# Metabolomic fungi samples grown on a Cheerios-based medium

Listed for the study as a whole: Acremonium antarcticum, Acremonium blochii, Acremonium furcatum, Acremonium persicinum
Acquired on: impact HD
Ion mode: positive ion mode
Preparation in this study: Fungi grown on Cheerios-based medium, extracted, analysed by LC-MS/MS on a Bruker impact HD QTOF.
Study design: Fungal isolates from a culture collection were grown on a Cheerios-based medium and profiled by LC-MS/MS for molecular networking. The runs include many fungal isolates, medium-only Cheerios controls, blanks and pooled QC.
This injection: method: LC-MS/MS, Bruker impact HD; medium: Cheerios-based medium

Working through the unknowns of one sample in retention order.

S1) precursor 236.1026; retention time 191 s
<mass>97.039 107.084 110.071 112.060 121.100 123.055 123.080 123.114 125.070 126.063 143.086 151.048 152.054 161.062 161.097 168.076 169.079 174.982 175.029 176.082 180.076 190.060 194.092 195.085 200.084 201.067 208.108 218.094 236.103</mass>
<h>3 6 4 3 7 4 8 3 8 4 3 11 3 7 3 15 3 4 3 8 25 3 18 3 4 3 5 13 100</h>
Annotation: Best ion formula, uncertain: C11H14N3O3+.
Peak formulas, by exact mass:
  97.039 C4H5N2O+
  107.084 C8H11+
  110.071 C5H8N3+
  121.100 C9H13+
  123.080 C8H11O+
  125.070 C6H9N2O+
  151.048 C7H7N2O2+ (C4H7NO lost)
  168.076 C7H10N3O2+ (C4H4O lost)
  190.060 C9H8N3O2+ (C2H6O lost)
  236.103 precursor

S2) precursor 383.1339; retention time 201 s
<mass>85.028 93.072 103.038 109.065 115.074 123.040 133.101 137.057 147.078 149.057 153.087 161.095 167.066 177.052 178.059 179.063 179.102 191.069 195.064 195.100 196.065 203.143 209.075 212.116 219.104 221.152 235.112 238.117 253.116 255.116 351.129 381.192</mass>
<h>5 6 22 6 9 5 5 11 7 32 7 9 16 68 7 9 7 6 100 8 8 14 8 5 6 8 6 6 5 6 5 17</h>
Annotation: Small ions: 133.101 C10H13+, 103.038 C4H7O3+, 85.028 C4H5O2+. Formula: undetermined. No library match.

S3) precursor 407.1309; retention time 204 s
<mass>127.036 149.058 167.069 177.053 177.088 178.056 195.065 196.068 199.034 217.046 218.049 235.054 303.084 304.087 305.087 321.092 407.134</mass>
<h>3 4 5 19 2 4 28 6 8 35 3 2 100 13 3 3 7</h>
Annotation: Best ion formula, uncertain: C18H24NaO9+.
Peak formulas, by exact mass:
  149.058 C9H9O2+
  167.069 C9H11O3+
  177.053 C10H9O3+
  199.034 C10H8NaO3+
  217.046 C10H10NaO4+
  303.084 C16H15O6+

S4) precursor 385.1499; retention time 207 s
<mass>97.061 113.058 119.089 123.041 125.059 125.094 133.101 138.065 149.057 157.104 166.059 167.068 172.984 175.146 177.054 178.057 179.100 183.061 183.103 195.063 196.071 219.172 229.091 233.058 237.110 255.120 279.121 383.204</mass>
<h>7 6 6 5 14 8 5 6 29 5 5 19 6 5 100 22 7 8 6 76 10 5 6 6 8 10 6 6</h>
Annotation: Small ions: 133.101 C10H13+, 125.059 C7H9O2+. Candidate ion formulas, none certain: C19H21N4O5+ (83% of fragment height). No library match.

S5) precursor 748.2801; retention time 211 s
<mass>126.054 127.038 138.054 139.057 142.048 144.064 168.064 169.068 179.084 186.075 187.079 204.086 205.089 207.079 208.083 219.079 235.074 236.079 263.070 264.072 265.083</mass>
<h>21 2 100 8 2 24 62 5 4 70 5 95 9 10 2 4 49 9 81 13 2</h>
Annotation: Small ions: 168.064 C8H10NO3+, 144.064 C6H10NO3+. Formula: undetermined. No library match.

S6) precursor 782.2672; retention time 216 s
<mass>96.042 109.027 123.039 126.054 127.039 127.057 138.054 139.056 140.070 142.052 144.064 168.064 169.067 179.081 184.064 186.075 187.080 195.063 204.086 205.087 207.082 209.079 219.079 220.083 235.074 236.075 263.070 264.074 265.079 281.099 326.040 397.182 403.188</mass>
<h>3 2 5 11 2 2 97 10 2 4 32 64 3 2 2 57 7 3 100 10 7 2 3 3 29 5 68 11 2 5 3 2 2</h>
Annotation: Small ions: 168.064 C8H10NO3+, 144.064 C6H10NO3+. Formula: undetermined. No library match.

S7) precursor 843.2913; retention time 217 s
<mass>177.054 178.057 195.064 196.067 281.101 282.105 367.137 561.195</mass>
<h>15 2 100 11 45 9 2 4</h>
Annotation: Best ion formula, uncertain: C38H51O21+.
Peak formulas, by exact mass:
  177.054 C10H9O3+
  195.064 C10H11O4+
  561.195 C28H33O12+

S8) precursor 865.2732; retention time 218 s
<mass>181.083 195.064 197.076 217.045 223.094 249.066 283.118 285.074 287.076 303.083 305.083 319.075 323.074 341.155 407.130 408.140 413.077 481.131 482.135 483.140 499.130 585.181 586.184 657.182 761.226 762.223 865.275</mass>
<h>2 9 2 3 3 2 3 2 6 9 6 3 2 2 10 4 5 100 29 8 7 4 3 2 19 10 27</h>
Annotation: Best ion formula, uncertain: C38H50NaO21+.
Peak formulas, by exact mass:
  195.064 C10H11O4+
  407.130 C20H23O9+
  481.131 C22H25O12+
  585.181 C19H37O20+
  761.226 C36H41O18+
  865.275 precursor

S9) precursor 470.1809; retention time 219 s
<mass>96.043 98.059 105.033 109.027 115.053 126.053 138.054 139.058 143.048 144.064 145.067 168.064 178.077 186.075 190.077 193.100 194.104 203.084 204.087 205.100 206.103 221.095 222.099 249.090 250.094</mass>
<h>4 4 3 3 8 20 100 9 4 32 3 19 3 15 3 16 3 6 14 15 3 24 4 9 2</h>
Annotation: Small ions: 168.064 C8H10NO3+, 144.064 C6H10NO3+, 138.054 C7H8NO2+, 115.053 C9H7+. Formula: undetermined. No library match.

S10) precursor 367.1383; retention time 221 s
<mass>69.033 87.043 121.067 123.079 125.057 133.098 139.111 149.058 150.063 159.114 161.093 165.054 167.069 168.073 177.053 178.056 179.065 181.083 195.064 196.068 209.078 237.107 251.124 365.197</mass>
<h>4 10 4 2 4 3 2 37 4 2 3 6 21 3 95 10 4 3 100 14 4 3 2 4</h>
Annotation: Best ion formula, uncertain: C18H23O8+.
Peak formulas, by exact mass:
  87.043 C4H7O2+
  149.058 C9H9O2+
  167.069 C9H11O3+
  177.053 C10H9O3+
  195.064 C10H11O4+

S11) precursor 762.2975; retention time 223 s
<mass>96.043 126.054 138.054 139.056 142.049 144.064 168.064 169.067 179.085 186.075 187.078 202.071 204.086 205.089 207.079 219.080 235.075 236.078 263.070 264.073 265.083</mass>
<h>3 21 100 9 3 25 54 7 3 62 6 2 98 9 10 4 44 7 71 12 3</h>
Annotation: Small ions: 168.064 C8H10NO3+, 144.064 C6H10NO3+, 138.054 C7H8NO2+, 126.054 C6H8NO2+. Formula: undetermined. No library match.

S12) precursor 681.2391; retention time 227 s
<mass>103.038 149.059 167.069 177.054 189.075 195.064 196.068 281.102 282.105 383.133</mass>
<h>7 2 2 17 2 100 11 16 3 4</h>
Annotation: Likely formula C32H40O16 ([M+H]+, ion C32H41O16+).
Structure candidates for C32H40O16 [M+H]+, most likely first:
  15G256alpha-2, CC(Cc1cc(O)cc(O)c1C(=O)OC(C)CC(=O)O)OC(=O)CC(C)OC(=O)c1c(O)cc(O)cc1CC(C)OC(=O)CC(O)CO: 0.14
  not listed: 0.86
Peak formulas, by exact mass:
  103.038 C4H7O3+
  177.054 C10H9O3+
  195.064 C10H11O4+

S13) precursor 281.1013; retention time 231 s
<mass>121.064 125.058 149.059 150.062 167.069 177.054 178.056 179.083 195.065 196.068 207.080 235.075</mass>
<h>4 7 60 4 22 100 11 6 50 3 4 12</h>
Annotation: Likely formula C14H16O6 ([M+H]+, ion C14H17O6+).
Structure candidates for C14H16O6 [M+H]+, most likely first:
  Talarodioxadione, CC1Cc2cc(O)cc(O)c2C(=O)OC(C)CC(=O)O1: 0.32
  C=C(C)C(=O)OC12CC3CC(C1)OC(=O)C(C2)C(=O)O3: 0.04
  not listed: 0.64
Peak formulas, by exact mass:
  121.064 C8H9O+
  125.058 C7H9O2+
  149.059 C9H9O2+
  167.069 C9H11O3+
  177.054 C10H9O3+
  195.065 C10H11O4+ (C4H6O2 lost)

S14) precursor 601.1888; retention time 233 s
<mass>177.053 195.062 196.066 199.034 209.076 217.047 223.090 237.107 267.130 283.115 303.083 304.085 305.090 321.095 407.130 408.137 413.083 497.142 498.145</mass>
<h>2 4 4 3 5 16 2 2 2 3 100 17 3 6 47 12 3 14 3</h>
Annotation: Likely formula C28H34O13 ([M+Na]+, ion C28H34NaO13+).
Structure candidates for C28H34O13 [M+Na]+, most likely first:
  Ascotrichester B, CC(O)CC(=O)OC(C)Cc1cc(O)cc(O)c1C(=O)OC(C)CC(=O)OC(C)Cc1cc(O)cc(O)c1C(=O)O: 0.37
  CC(O)Cc1cc(O)cc(O)c1C(=O)OC(C)CC(=O)OC(C)Cc1cc(O)cc(O)c1C(=O)OC(C)CC(=O)O: 0.08
  not listed: 0.55
Peak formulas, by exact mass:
  209.076 C9H14NaO4+
  321.095 C16H17O7+
  407.130 C20H23O9+
  497.142 C26H25O10+

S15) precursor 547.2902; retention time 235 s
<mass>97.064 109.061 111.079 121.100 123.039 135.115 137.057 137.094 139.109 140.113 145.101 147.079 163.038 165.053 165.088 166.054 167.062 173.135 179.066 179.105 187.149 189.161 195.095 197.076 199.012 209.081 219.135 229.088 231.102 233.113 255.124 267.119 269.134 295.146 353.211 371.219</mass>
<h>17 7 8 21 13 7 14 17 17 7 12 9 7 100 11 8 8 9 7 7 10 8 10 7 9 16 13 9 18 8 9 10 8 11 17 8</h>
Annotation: Small ions: 135.115 C10H15+, 121.100 C9H13+, 97.064 C6H9O+. Formula: undetermined. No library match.

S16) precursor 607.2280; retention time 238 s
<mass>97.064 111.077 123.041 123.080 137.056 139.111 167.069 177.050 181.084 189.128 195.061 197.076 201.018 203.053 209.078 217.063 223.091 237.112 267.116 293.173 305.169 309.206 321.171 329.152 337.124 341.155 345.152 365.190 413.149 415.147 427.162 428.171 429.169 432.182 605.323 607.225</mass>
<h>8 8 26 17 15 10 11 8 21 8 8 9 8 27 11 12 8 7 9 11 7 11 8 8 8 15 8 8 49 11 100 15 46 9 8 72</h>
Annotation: Precursor loses C6H12O6 to 427.162. Small ions: 123.080 C8H11O+, 97.064 C6H9O+. Formula: undetermined. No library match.
